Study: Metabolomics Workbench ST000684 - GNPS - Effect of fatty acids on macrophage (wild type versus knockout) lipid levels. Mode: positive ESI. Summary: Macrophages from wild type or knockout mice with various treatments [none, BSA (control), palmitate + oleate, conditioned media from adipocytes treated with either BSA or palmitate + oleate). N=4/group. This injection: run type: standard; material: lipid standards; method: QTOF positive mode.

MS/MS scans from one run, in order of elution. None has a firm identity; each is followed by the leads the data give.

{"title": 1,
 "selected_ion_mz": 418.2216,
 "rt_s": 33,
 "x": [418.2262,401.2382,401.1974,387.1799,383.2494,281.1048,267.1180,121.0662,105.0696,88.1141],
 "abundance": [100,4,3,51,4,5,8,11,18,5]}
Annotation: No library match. Formula: undetermined. Precursor loses CH5N to 387.1799. Small ions: 105.0696 C8H9+.

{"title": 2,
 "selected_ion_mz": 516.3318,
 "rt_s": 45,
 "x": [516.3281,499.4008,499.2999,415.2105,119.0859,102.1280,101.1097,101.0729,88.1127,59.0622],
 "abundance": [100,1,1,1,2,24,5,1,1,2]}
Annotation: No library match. Formula: undetermined. Small ions: 119.0859 C9H11+, 102.1280 C6H16N+, 88.1127 C5H14N+.

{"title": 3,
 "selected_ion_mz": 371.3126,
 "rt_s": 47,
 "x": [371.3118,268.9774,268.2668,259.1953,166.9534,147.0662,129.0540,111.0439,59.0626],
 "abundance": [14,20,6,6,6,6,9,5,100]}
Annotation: Best ion formula, uncertain: C22H43O4+. This spectrum alone may not be enough to confirm it.

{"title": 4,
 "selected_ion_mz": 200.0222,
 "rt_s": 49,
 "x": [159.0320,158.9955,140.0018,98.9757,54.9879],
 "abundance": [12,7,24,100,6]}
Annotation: Probably not a sample metabolite as such: calcium adduct ion, CaC6H10NO4+.

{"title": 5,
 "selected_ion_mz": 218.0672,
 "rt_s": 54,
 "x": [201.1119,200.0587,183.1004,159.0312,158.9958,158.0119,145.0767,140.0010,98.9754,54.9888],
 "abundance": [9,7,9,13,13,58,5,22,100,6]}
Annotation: Probably not a sample metabolite as such: calcium adduct ion, CaC7H16NO4+.

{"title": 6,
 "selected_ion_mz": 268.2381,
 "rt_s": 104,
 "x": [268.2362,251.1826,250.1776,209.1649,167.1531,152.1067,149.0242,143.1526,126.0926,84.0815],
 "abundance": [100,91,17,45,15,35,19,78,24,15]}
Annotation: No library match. Formula: undetermined. Precursor loses C3H9N to 209.1649. Small ions: 143.1526 C8H19N2+, 84.0815 C5H10N+.

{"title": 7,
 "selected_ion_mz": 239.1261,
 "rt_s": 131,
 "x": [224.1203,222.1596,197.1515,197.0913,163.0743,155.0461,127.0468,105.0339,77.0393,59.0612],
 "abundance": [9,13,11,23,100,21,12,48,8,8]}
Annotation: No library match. Candidate ion formulas, none certain: C13H19O4+, score 0.11. Small ions: 59.0612 C2H7N2+.

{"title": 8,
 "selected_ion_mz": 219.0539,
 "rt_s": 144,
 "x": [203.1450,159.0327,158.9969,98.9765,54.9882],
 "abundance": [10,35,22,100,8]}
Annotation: Reads as metal adduct ion.

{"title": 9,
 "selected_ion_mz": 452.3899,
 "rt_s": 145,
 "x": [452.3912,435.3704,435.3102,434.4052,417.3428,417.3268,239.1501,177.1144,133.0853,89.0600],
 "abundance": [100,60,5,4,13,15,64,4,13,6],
 "ion": ["C24H54NO6+ (precursor)","C24H51O6+ (loss of NH3)","","","","","C10H23O6+","","",""]}
Annotation: [M+NH4]+ of C24H50O6; a weak lead is CCCCCCCCCCCCCCOCCOCCOCCOCCOCCO or something close to it. Class: Organooxygen compounds.
Candidates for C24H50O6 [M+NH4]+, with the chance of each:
CCCCCCCCCCCCCCOCCOCCOCCOCCOCCO (0.43)
CCCCCCCCCCCCC(C)OCCOCCOCCOCCOCCO (in silico) (0.05)
not listed (0.52)

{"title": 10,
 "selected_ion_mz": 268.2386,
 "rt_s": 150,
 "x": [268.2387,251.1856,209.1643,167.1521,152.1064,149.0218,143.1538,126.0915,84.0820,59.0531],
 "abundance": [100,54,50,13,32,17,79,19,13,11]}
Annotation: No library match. Formula: undetermined. Precursor loses C3H9N to 209.1643. Small ions: 143.1538 C8H19N2+, 84.0820 C5H10N+.

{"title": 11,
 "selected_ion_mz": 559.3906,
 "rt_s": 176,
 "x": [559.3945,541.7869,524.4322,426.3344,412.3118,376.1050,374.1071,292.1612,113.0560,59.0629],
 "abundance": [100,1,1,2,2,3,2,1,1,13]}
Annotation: Best ion formula, uncertain: C29H55N2O8+. Another ion of the same compound would help confirm this.

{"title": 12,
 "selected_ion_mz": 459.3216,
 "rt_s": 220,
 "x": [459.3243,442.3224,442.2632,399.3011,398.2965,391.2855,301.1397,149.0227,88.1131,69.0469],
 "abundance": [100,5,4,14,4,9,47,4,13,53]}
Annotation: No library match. Formula: undetermined. Precursor loses C2H4O2 to 399.3011. Small ions: 88.1131 C5H14N+.

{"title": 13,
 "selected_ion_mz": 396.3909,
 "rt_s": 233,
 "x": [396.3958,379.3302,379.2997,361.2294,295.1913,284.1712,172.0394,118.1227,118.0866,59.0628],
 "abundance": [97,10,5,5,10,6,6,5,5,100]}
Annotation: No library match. Formula: undetermined. Small ions: 118.1227 C6H16NO+, 118.0866 C5H12NO2+.

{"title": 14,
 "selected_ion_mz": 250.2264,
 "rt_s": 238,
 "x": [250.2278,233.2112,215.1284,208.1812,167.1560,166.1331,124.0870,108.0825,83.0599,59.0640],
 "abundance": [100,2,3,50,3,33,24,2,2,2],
 "ion": ["C15H28N3+ (precursor)","","","C12H22N3+ (loss of C3H6)","","C9H16N3+ (loss of C6H12)","C6H10N3+ (loss of C9H18)","","C4H7N2+ (loss of C11H21N)",""]}
Annotation: Likely formula C15H27N3 ([M+H]+, ion C15H28N3+).

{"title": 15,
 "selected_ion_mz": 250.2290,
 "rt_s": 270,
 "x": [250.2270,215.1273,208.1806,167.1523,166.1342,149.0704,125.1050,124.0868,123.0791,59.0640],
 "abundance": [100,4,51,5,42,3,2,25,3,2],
 "ion": ["C15H28N3+ (precursor)","","C12H22N3+ (loss of C3H6)","","C9H16N3+ (loss of C6H12)","","","C6H10N3+ (loss of C9H18)","",""]}
Annotation: Likely formula C15H27N3 ([M+H]+, ion C15H28N3+).
